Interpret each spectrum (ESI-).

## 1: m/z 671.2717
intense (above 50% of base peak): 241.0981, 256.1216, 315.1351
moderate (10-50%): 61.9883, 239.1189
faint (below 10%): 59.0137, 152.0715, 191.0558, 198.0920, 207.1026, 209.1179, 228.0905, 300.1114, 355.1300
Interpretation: By mass alone: 59.0137 C2H3O2-. Formula candidates: C23H47N2O20- (97% of fragment height). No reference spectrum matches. CE 27.5.

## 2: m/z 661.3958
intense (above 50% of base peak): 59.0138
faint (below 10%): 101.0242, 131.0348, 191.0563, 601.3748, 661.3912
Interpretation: By mass alone: 59.0138 C2H3O2-. Formula candidates: C37H57O10- (100% of fragment height). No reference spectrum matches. CE 27.5.

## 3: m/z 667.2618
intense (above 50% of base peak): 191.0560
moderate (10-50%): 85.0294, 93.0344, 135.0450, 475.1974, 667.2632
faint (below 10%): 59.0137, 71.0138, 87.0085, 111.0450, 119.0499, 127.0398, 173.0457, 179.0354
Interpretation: By mass alone: 93.0344 C6H5O-, 87.0085 C3H3O3-, 85.0294 C4H5O2-, 59.0137 C2H3O2-. Formula candidates: C32H43O15- (97% of fragment height). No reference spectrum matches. CE 27.5.

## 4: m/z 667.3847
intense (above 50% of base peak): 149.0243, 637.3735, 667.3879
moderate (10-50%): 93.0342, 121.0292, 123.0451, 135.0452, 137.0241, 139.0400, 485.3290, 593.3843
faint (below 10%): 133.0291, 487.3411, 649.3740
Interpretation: Precursor loses CH2O to 637.3735, C2H2O3 to 593.3843. Formula candidates: C39H55O9- (92% of fragment height); C40H51N4O5- (94% of fragment height). The first would be C39H56O9 as [M-H]-. If C39H55O9-: main product ions: 649.3740 C39H53O8-, 637.3735 C38H53O8-, 593.3843 C37H53O6-, 487.3411 C30H47O5-, 149.0243 C8H5O3-, 139.0400 C7H7O3-, 137.0241 C7H5O3-, 135.0452 C8H7O2-, 133.0291 C8H5O2-, 123.0451 C7H7O2-, 121.0292 C7H5O2-, 93.0342 C6H5O-. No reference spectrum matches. CE 27.5.

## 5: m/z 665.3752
intense (above 50% of base peak): 59.0138 [C2H3O2-], 665.3757 [C32H57O14- precursor]
moderate (10-50%): 71.0138 [C3H3O2-], 85.0294 [C4H5O2-], 89.0243 [C3H5O3-], 101.0243 [C4H5O3-], 113.0244 [C5H5O3-], 191.0557 [C7H11O6-], 503.3204 [C26H47O9- loss of C6H10O5]
faint (below 10%): 55.0190 [C3H3O-], 73.0294 [C3H5O2-], 83.0138 [C4H3O2-], 116.9283, 119.0346 [C4H7O4-]
Interpretation: Likely formula C32H58O14 ([M-H]-, ion C32H57O14-). CE 27.5.

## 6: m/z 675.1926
intense (above 50% of base peak): 191.0560 [C7H11O6-]
moderate (10-50%): 93.0344 [C6H5O-], 173.0453 [C7H9O5-], 337.0929 [C16H17O8-]
faint (below 10%): 67.0188, 71.0136, 85.0295 [C4H5O2-], 87.0086 [C3H3O3-], 111.0450 [C6H7O2-], 119.0500 [C8H7O-], 127.0399, 163.0400 [C9H7O3-], 327.0872, 675.1942 [C32H35O16- precursor]
Interpretation: Likely formula C32H36O16 ([M-H]-, ion C32H35O16-). CE 27.5.

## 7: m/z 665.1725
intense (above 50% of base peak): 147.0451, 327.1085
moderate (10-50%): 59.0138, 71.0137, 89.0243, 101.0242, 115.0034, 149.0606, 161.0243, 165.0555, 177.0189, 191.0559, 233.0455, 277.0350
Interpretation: Formula candidates: C30H33O17- (100% of fragment height). The first would be C30H34O17 as [M-H]-. If C30H33O17-: fragments: 327.1085 C15H19O8-, 277.0350 C13H9O7-, 233.0455 C12H9O5-, 191.0559 C7H11O6-, 177.0189 C9H5O4-, 165.0555 C9H9O3-, 161.0243 C9H5O3-, 149.0606 C9H9O2-, 147.0451 C9H7O2-, 115.0034 C4H3O4-, 101.0242 C4H5O3-, 89.0243 C3H5O3-, 71.0137 C3H3O2-, 59.0138 C2H3O2-. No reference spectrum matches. CE 27.5.

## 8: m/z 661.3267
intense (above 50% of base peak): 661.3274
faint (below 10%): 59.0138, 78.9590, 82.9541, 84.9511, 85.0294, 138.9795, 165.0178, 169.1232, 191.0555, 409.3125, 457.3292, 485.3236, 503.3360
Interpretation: By mass alone: 169.1232 C10H17O2-, 85.0294 C4H5O2-, 59.0138 C2H3O2-. Formula: undetermined. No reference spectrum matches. CE 27.5.

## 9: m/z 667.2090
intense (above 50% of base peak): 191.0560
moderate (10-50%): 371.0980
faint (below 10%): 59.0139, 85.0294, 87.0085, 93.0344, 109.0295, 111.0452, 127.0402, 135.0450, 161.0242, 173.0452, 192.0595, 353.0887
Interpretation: Formula candidates: C27H39O19- (96% of fragment height); C28H35N4O15- (96% of fragment height). If C27H39O19-: peaks explained: 371.0980 C16H19O10-, 191.0560 C7H11O6-, 173.0452 C7H9O5-, 135.0450 C8H7O2-, 93.0344 C6H5O-, 85.0294 C4H5O2-. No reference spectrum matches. CE 27.5.

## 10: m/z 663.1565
intense (above 50% of base peak): 149.0606 [C9H9O2-]
moderate (10-50%): 99.0087 [C4H3O3-], 115.0036 [C4H3O4-], 119.0502 [C8H7O-], 161.0242 [C9H5O3-], 175.0244 [C6H7O6-], 177.0191 [C9H5O4-], 191.0560 [C7H11O6-], 219.0297 [C11H7O5-], 233.0455 [C12H9O5-], 237.0403 [C11H9O6-], 277.0352 [C13H9O7-], 319.0458 [C15H11O8-], 337.0568 [C15H13O9-]
Interpretation: Likely formula C30H32O17 ([M-H]-, ion C30H31O17-). CE 27.5.

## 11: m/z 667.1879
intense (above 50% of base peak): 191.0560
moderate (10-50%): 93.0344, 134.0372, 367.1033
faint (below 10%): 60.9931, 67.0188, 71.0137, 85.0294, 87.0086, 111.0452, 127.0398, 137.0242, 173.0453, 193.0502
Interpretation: Formula candidates: C30H35O17- (100% of fragment height). The first would be C30H36O17 as [M-H]-. If C30H35O17-: peaks explained: 367.1033 C17H19O9-, 193.0502 C10H9O4-, 191.0560 C7H11O6-, 173.0453 C7H9O5-, 111.0452 C6H7O2-, 93.0344 C6H5O-, 87.0086 C3H3O3-, 85.0294 C4H5O2-, 67.0188 C4H3O-. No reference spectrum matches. CE 27.5.

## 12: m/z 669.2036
intense (above 50% of base peak): 181.0506 [C9H9O4-]
moderate (10-50%): 59.0138 [C2H3O2-], 119.0502 [C8H7O-], 137.0607 [C8H9O2-], 343.1032 [C15H19O9-]
faint (below 10%): 95.0503, 109.0295 [C6H5O2-], 109.0659 [C7H9O-], 121.0293 [C7H5O2-], 122.0371, 135.0451 [C8H7O2-], 163.0399 [C9H7O3-], 182.0543, 191.0560 [C7H11O6-]
Interpretation: Ion formula probably C30H37O17-. CE 27.5.
Possible structures for C30H38O17 [M-H]- (probability): 0.11 COc1cc(C)c(C(=O)OCC2OC(OC3OC(COC(=O)c4c(C)cc(OC)cc4O)C(O)C(O)C3O)C(O)C(O)C2O)c(O)c1; 0.89 other

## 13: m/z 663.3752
intense (above 50% of base peak): 663.3757 [C36H55O11- precursor]
moderate (10-50%): 59.0137 [C2H3O2-], 191.0560 [C7H11O6-], 411.3264 [C28H43O2-], 429.3369 [C28H45O3-], 501.3232 [C30H45O6- loss of C6H10O5]
faint (below 10%): 71.0137 [C3H3O2-], 71.0501 [C4H7O-], 85.0294 [C4H5O2-], 89.0245 [C3H5O3-], 135.0450 [C8H7O2-], 369.3155 [C26H41O-], 457.3353, 473.3279 [C29H45O5- loss of C7H10O6]
Interpretation: Ion formula probably C36H55O11-. CE 27.5.

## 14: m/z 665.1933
intense (above 50% of base peak): 191.0560 [C7H11O6-]
moderate (10-50%): 93.0345 [C6H5O-], 371.0980 [C16H19O10-]
faint (below 10%): 85.0295 [C4H5O2-], 87.0087, 96.9600, 109.0295 [C6H5O2-], 111.0452, 133.0294 [C8H5O2-], 135.0451 [C8H7O2-], 173.0454 [C7H9O5-], 177.0195, 339.0730, 369.0829
Interpretation: Ion formula probably C27H37O19-. CE 27.5.

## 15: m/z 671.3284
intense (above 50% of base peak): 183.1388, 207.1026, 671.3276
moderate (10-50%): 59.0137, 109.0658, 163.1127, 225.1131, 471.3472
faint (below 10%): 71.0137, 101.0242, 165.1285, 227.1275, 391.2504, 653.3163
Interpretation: Formula candidates: C33H51O14- (93% of fragment height); C34H47N4O10- (97% of fragment height). The first would be C33H52O14 as [M-H]-. If C33H51O14-: fragment formulas: 653.3163 C33H49O13-, 471.3472 C30H47O4-, 225.1131 C12H17O4-, 207.1026 C12H15O3-, 183.1388 C11H19O2-, 165.1285 C11H17O-, 163.1127 C11H15O-, 109.0658 C7H9O-, 101.0242 C4H5O3-, 71.0137 C3H3O2-, 59.0137 C2H3O2-. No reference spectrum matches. CE 27.5.

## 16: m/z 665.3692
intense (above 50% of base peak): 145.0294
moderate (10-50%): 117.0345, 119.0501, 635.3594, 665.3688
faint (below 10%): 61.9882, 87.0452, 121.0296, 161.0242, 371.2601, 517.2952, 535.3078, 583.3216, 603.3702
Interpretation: Precursor loses CH2O to 635.3594. Formula candidates: C39H53O9- (91% of fragment height); C40H49N4O5- (100% of fragment height). The first would be C39H54O9 as [M-H]-. If C39H53O9-: fragment formulas: 635.3594 C38H51O8-, 517.2952 C33H41O5-, 145.0294 C9H5O2-, 121.0296 C7H5O2-, 119.0501 C8H7O-, 117.0345 C8H5O-. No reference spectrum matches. CE 27.5.

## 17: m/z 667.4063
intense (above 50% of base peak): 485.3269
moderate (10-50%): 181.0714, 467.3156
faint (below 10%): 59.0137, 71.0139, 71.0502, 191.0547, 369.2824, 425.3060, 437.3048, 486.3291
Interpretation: Formula candidates: C37H55N4O7- (96% of fragment height). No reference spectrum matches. CE 27.5.

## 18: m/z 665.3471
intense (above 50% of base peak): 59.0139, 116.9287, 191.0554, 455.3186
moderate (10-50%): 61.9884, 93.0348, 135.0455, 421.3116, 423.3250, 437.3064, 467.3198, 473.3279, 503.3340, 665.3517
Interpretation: By mass alone: 93.0348 C6H5O-, 59.0139 C2H3O2-. Formula: undetermined. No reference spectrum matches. CE 27.5.

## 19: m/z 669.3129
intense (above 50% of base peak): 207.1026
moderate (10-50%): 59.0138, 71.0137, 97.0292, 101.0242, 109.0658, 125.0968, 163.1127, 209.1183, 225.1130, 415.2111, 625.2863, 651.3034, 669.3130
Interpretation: Precursor loses H2O to 651.3034. Formula candidates: C33H49O14- (100% of fragment height); C34H45N4O10- (100% of fragment height). The first would be C33H50O14 as [M-H]-. If C33H49O14-: peaks explained: 651.3034 C33H47O13-, 625.2863 C31H45O13-, 415.2111 C24H31O6-, 225.1130 C12H17O4-, 209.1183 C12H17O3-, 207.1026 C12H15O3-, 163.1127 C11H15O-, 125.0968 C8H13O-, 109.0658 C7H9O-, 101.0242 C4H5O3-, 97.0292 C5H5O2-, 71.0137 C3H3O2-, 59.0138 C2H3O2-. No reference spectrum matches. CE 27.5.

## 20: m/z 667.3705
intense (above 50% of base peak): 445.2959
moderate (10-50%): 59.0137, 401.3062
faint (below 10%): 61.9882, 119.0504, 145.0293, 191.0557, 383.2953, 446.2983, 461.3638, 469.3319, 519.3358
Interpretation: By mass alone: 59.0137 C2H3O2-. Formula candidates: C36H51N4O8- (100% of fragment height). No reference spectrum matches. CE 27.5.

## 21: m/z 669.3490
intense (above 50% of base peak): 209.1184 [C12H17O3-], 223.1339 [C13H19O3-]
moderate (10-50%): 59.0139 [C2H3O2-], 191.0560 [C7H11O6-], 195.1386 [C12H19O2-], 205.1233 [C13H17O2-], 227.1286 [C12H19O4-], 471.3486 [C30H47O4- loss of C4H6O9]
faint (below 10%): 83.0504 [C5H7O-], 92.1091, 163.1121 [C11H15O-], 167.1070 [C10H15O2-], 253.0927 [C9H17O8-], 459.2252
Interpretation: Ion formula probably C34H53O13-. CE 27.5.

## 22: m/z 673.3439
intense (above 50% of base peak): 183.1388 [C11H19O2-], 209.1182 [C12H17O3-]
moderate (10-50%): 165.1282 [C11H17O-], 227.1289 [C12H19O4-], 673.3441 [C33H53O14- precursor]
faint (below 10%): 59.0137 [C2H3O2-], 71.0138, 83.0502 [C5H7O-], 89.0243, 101.0241 [C4H5O3-], 113.0243, 163.1125 [C11H15O-], 191.0560 [C7H11O6-], 253.0933
Interpretation: Probably MGDG 24:4;O4, C33H54O14, as [M-H]-. CE 27.5.

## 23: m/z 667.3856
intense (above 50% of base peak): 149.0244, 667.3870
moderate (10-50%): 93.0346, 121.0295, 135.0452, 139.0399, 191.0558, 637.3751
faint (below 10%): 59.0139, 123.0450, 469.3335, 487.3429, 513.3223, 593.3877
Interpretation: Precursor loses CH2O to 637.3751. By mass alone: 139.0399 C7H7O3-, 123.0450 C7H7O2-, 93.0346 C6H5O-. Formula candidates: C39H55O9- (85% of fragment height). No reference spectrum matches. CE 27.5.

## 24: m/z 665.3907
intense (above 50% of base peak): 483.3120 [C30H43O5- loss of C6H14O6]
moderate (10-50%): 465.2989, 503.3376 [C30H47O6- loss of C6H10O5]
faint (below 10%): 59.0138 [C2H3O2-], 61.9884, 71.0136, 83.0505 [C5H7O-], 145.0294, 151.0039, 178.9983, 191.0567, 277.2166, 421.3088, 453.3016
Interpretation: Ion formula probably C36H57O11-. CE 27.5.

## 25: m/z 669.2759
intense (above 50% of base peak): 191.0560 [C7H11O6-]
moderate (10-50%): 85.0293 [C4H5O2-], 93.0344 [C6H5O-], 135.0450 [C8H7O2-], 179.0348 [C9H7O4-], 477.2137 [C25H33O9- loss of C7H12O6], 669.2775 [C32H45O15- precursor]
faint (below 10%): 59.0137 [C2H3O2-], 87.0085, 133.0295, 134.0373, 137.0243, 161.0241 [C9H5O3-], 192.0596
Interpretation: Ion formula probably C32H45O15-. CE 27.5.

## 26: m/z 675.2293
intense (above 50% of base peak): 285.0403 [C15H9O6-]
moderate (10-50%): 133.0294 [C8H5O2-]
faint (below 10%): 107.0137, 149.0243, 151.0035, 165.1282, 175.0397 [C10H7O3-], 183.1388 [C11H19O2-], 191.0562, 199.0401 [C12H7O3-], 217.0507, 227.1289 [C12H19O4-], 286.0429, 389.1817
Interpretation: Ion formula probably C33H39O15-. CE 27.5.

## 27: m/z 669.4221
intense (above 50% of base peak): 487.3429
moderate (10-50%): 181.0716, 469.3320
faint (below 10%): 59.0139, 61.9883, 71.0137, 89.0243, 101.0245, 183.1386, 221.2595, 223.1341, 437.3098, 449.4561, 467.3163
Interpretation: Formula candidates: C37H57N4O7- (89% of fragment height). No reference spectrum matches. CE 27.5.

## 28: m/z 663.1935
intense (above 50% of base peak): 191.0560 [C7H11O6-]
moderate (10-50%): 93.0344 [C6H5O-], 337.0930 [C16H17O8-]
faint (below 10%): 59.0137, 67.0188, 71.0136, 85.0293 [C4H5O2-], 87.0086 [C3H3O3-], 111.0450 [C6H7O2-], 119.0500 [C8H7O-], 127.0399, 145.0291, 163.0399 [C9H7O3-], 173.0453 [C7H9O5-]
Interpretation: Ion formula probably C31H35O16-. CE 27.5.

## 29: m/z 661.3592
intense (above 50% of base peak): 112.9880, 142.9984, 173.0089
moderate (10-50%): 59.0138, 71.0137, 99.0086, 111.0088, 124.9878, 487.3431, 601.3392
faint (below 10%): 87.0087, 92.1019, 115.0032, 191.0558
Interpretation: Precursor loses C2H4O2 to 601.3392. Formula candidates: C36H53O11- (95% of fragment height); C37H49N4O7- (97% of fragment height). The first would be C36H54O11 as [M-H]-. If C36H53O11-: assigned ions: 601.3392 C34H49O9-, 487.3431 C30H47O5-, 191.0558 C7H11O6-, 173.0089 C6H5O6-, 142.9984 C5H3O5-, 115.0032 C4H3O4-, 112.9880 C4HO4-, 111.0088 C5H3O3-, 99.0086 C4H3O3-, 87.0087 C3H3O3-, 71.0137 C3H3O2-, 59.0138 C2H3O2-. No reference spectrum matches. CE 27.5.

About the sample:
Species named by the depositors: Nerium oleander
Instrument: Q Exactive
Study: Reference metabolome of Nerium oleander, several tissues, redundant spectra removed
